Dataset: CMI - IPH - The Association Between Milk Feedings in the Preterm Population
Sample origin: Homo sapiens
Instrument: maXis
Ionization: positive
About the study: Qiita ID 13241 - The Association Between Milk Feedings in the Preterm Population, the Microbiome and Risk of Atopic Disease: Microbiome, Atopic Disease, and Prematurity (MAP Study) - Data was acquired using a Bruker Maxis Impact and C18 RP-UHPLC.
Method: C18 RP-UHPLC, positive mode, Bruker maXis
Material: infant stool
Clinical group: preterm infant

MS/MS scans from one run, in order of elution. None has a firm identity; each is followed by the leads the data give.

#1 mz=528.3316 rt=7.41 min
strong (>30%): 528.3310 [C31H46NO6+ (precursor)]
medium (5-30%): 89.0607 121.0652 [C8H9O+] 133.0866 177.1134 407.2076 451.2321 525.3204 525.8223 526.3392
Annotation: Tentative composition C31H46NO6+. Estimated probability 0.52.

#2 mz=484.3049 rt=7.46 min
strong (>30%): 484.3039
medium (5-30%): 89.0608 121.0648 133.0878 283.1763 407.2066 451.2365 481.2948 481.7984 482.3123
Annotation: Low-mass fragments fit 89.0608 C4H9O2+. Commonly read as 89.0608 (polyethylene glycol unit), though other structures fit.

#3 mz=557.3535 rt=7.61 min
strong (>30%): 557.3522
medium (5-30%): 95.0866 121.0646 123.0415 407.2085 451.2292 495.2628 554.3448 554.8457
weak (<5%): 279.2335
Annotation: Low-mass fragments fit 95.0866 C7H11+.

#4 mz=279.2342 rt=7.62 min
strong (>30%): 67.0551 [C5H7+] 79.0555 [C6H7+] 81.0710 [C6H9+] 95.0866 [C7H11+] 109.1022 [C8H13+] 123.1175 [C9H15+]
medium (5-30%): 93.0709 [C7H9+] 107.0862 [C8H11+] 121.1036 149.0234
Annotation: Likely the lipid FA 18:3 (C18H30O2, [M+H]+). Estimated probability 0.81.

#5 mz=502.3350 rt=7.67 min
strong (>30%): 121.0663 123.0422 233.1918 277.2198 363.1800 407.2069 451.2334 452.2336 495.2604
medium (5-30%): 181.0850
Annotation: No annotation.

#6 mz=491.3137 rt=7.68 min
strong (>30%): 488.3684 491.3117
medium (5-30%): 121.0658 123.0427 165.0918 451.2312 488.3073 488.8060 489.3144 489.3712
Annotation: Unknown.

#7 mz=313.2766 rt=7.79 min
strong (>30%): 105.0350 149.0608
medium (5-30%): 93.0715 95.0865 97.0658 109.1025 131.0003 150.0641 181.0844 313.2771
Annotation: Composition C19H37O3+; not identified further. A better scan would help confirm this.

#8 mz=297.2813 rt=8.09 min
strong (>30%): 69.0705 [C5H9+] 83.0862 [C6H11+] 93.0704 [C7H9+] 95.0866 [C7H11+] 97.1014 [C7H13+] 107.0869 [C8H11+] 109.1016 [C8H13+] 121.1019 [C9H13+] 135.1181 [C10H15+] 149.1350
Annotation: Tentatively the lipid FA 18:1 methyl ester (C19H36O2, [M+H]+). Estimated probability 0.54.

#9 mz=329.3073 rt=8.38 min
strong (>30%): 93.0708 [C7H9+] 95.0867 [C7H11+] 97.1024 [C7H13+] 107.0862 [C8H11+] 109.1025 [C8H13+] 121.1019 [C9H13+] 135.1180 [C10H15+] 149.1335 [C11H17+] 247.2426 [C18H31+ loss of C2H10O3] 265.2544 [C18H33O+ loss of C2H8O2]
Annotation: Tentatively ethyl 9-hydroxyoctadecanoate, CCCCCCCCCC(O)CCCCCCCC(=O)OCC or a related isomer (C20H40O3, [M+H]+). Estimated probability 0.51.
Structure candidates for C20H40O3 [M+H]+, most likely first: ethyl 18-hydroxyoctadecanoate, CCOC(=O)CCCCCCCCCCCCCCCCCO 7%; ethyl 12-hydroxyoctadecanoate, CCCCCCC(O)CCCCCCCCCCC(=O)OCC 5%; ethyl 10-hydroxyoctadecanoate, CCCCCCCCC(O)CCCCCCCCC(=O)OCC 3%; ethyl 9-hydroxyoctadecanoate, CCCCCCCCCC(O)CCCCCCCC(=O)OCC 3%; other 82%

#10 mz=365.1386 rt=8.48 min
strong (>30%): 365.1385 [C20H22NaO5+ (precursor)]
medium (5-30%): 123.0829 147.1175 [C11H15+] 163.0762 [C10H11O2+] 181.0842 [C8H14NaO3+] 209.0792 [C9H14NaO4+] 223.0963 339.2217 357.2322 363.1795
Annotation: Tentative composition C20H22NaO5+. A better scan would help confirm this. Estimated probability 0.73.

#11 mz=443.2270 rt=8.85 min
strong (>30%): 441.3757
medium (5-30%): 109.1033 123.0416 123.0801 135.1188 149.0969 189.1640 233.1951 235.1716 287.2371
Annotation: Low-mass fragments fit 135.1188 C10H15+, 109.1033 C8H13+.

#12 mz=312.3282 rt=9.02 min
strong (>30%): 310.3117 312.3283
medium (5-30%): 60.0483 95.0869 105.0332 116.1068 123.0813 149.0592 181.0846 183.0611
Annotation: Tentative composition C20H42NO+.

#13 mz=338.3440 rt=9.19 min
strong (>30%): 83.0860 [C6H11+] 95.0864 [C7H11+] 97.1018 [C7H13+] 100.0763 [C5H10NO+] 107.0863 [C8H11+] 114.0922 [C6H12NO+] 121.1014 [C9H13+] 135.1178 [C10H15+] 149.1336 [C11H17+] 338.3437 [C22H44NO+ (precursor)]
Annotation: C22H44NO+; most likely C22H43NO as [M+H]+. No structure assigned. Likely class: Fatty Acyls. Estimated probability 0.96.

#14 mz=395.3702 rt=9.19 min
strong (>30%): 95.0861 [C7H11+] 117.0709 [C9H9+] 131.0848 [C10H11+] 133.1016 [C10H13+] 145.1021 [C11H13+] 147.1167 [C11H15+] 159.1169 [C12H15+] 395.3694 [C29H47+ (precursor)]
medium (5-30%): 121.1021 [C9H13+] 173.1325 [C13H17+]
Annotation: C29H47+; most likely C29H50O2 as [M+H-2H2O]+. No structure assigned. Likely class: Steroids and steroid derivatives. Estimated probability 0.89.

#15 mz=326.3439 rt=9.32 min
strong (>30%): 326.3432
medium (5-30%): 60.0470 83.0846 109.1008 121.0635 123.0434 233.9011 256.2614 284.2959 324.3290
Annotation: Tentative composition C21H44NO+.

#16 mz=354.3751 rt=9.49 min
strong (>30%): 284.2969 [C18H38NO+ loss of C5H10] 354.3745 [C23H48NO+ (precursor)]
medium (5-30%): 285.2987
weak (<5%): 60.0479 88.0773 [C4H10NO+] 102.0920 [C5H12NO+] 158.1530 223.0931 352.3578
Annotation: C23H48NO+; most likely C23H47NO as [M+H]+. No structure assigned. Likely class: Fatty Acyls. Estimated probability 0.96.
Structure candidates for C23H47NO [M+H]+, most likely first: amylamine-C18:0, CCCCCCCCCCCCCCCCCC(=O)NCCCCC 30%; N-(3-methylbutyl)octadecanamide, CCCCCCCCCCCCCCCCCC(=O)NCCC(C)C 14%; CCCCCNC(=O)CCCCCCCCCCCCCCC(C)C (in silico) 5%; CCCCCCCCCCCCCCCCCC(=O)NCC(C)CC (in silico) 4%; other 47%

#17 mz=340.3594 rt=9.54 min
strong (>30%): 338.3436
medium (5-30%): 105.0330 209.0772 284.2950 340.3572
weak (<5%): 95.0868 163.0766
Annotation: Composition C22H46NO+; not identified further.

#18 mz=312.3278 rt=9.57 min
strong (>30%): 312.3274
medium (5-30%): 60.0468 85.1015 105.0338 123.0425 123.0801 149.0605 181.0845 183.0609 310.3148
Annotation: Tentative composition C20H42NO+.

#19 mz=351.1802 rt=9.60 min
strong (>30%): 193.0836 [C9H14NaO3+] 223.0946 [C10H16NaO4+] 284.2975 349.1940 351.1785 [C17H28NaO6+ (precursor)]
medium (5-30%): 109.1029 [C8H13+] 121.1014 [C9H13+] 179.0669 209.0786 [C9H14NaO4+] 291.1575 [C15H24NaO4+ loss of C2H4O2]
Annotation: Tentative composition C17H28NaO6+. This spectrum alone may not be enough to confirm it. Estimated probability 0.68.

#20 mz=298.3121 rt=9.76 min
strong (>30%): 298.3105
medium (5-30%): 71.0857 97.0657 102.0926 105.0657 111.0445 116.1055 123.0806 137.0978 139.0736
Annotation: Tentative composition C19H40NO+.

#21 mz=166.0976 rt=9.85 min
strong (>30%): 124.0873 [C6H10N3+ loss of C2H2O]
medium (5-30%): 79.0554 [C6H7+ loss of C2H5N3O] 83.0609 [C4H7N2+ loss of C4H5NO] 103.0550 105.0712 125.0872
weak (<5%): 123.0791 166.0988 [C8H12N3O+ (precursor)]
Annotation: Tentative composition C8H12N3O+. Estimated probability 0.63.

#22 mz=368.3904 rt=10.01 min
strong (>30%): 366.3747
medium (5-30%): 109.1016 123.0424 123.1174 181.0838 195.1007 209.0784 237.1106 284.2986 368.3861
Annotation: Tentative formulas, best first: C24H50NO+ (42% of fragment height).

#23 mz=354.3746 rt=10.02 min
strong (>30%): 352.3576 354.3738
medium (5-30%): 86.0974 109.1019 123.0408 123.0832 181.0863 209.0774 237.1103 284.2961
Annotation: Tentative composition C23H48NO+.

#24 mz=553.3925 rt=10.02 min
strong (>30%): 313.1816 [C15H30NaO3S+] 553.3906 [C30H58NaO5S+ (precursor)]
medium (5-30%): 123.0410 [C5H8NaO2+] 181.0846 [C8H14NaO3+] 193.0833 [C9H14NaO3+] 197.0796 [C8H14NaO4+] 237.1095 [C11H18NaO4+] 255.1199 314.1850 550.6352
Annotation: C30H58NaO5S+; most likely C30H58O5S as [M+Na]+. No structure assigned. Likely class: Carboxylic acids and derivatives. Another ion of the same compound would help confirm this. Estimated probability 0.89.

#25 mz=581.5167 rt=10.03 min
strong (>30%): 95.0862 [C7H11+] 97.1017 [C7H13+] 109.1015 [C8H13+] 135.1179 [C10H15+] 149.1324 [C11H17+] 163.1480 [C12H19+] 245.2273 [C18H29+] 247.2424 [C18H31+] 263.2380 [C18H31O+] 265.2527 [C18H33O+]
Annotation: C36H69O5+; most likely C36H68O5 as [M+H]+. No structure assigned. Estimated probability 0.70.
Structure candidates for C36H68O5 [M+H]+, most likely first: 12-(12-hydroxyoctadecanoyloxy)octadec-9-enoic acid, CCCCCCC(O)CCCCCCCCCCC(=O)OC(CC=CCCCCCCCC(=O)O)CCCCCC 16%; [(Z,12R)-12-hydroxyoctadec-9-enoyl] 12-hydroxyoctadecanoate, CCCCCCC(O)CC=CCCCCCCCC(=O)OC(=O)CCCCCCCCCCC(O)CCCCCC 7%; other 77%

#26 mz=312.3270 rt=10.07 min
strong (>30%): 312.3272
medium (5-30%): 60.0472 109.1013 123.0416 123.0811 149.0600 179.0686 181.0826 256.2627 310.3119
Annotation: C20H42NO+; most likely C20H41NO as [M+H]+. No structure assigned.

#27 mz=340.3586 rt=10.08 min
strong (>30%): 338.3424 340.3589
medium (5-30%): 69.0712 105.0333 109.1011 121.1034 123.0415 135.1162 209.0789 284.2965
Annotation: Composition C22H46NO+; not identified further. A better scan would help confirm this.

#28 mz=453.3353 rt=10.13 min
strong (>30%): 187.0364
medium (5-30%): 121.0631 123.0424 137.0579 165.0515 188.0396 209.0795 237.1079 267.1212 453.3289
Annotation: Tentative composition C30H45O3+. A better scan would help confirm this. Some main peaks are unassigned, so the spectrum may be mixed.

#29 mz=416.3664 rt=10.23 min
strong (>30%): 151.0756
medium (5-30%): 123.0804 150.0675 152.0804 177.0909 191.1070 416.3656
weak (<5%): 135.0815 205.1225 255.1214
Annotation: Tentative formulas, best first: C26H46N3O+ (79% of fragment height).

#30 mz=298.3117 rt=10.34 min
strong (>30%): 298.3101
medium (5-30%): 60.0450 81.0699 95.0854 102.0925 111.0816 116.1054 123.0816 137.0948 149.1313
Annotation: Tentative composition C19H40NO+.

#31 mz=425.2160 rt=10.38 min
strong (>30%): 165.0916 [C10H13O2+]
medium (5-30%): 121.1008 123.0417 [C5H8NaO2+] 123.0810 [C8H11O+] 137.0961 149.0986 [C10H13O+] 163.1123 [C11H15O+] 177.0888 [C9H14NaO2+] 193.0827 [C9H14NaO3+] 295.1518 [C14H24NaO5+]
Annotation: Tentative composition C20H34NaO8+. This spectrum alone may not be enough to confirm it. Estimated probability 0.68.

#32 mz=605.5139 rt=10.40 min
strong (>30%): 323.2566 605.5131 [C36H70NaO5+ (precursor)]
medium (5-30%): 324.2601
weak (<5%): 123.0415 [C5H8NaO2+] 123.0803 227.2010 [C14H27O2+] 255.1221 329.1570 603.4615 603.5023
Annotation: C36H70NaO5+; most likely C36H70O5 as [M+Na]+. No structure assigned. Another ion of the same compound would help confirm this. Estimated probability 0.78.

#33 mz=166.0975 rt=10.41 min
strong (>30%): 105.0699 124.0870 [C6H10N3+ loss of C2H2O]
medium (5-30%): 79.0554 [C6H7+ loss of C2H5N3O] 83.0611 [C4H7N2+ loss of C4H5NO] 103.0549 107.0606 [C6H7N2+ loss of C2H5NO] 125.0910 152.0614
weak (<5%): 123.0811 166.0972 [C8H12N3O+ (precursor)]
Annotation: Tentative composition C8H12N3O+. Estimated probability 0.63.

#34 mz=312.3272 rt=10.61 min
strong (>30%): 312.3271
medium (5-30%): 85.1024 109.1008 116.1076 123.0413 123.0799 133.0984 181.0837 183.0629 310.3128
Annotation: C20H42NO+; most likely C20H41NO as [M+H]+. No structure assigned.
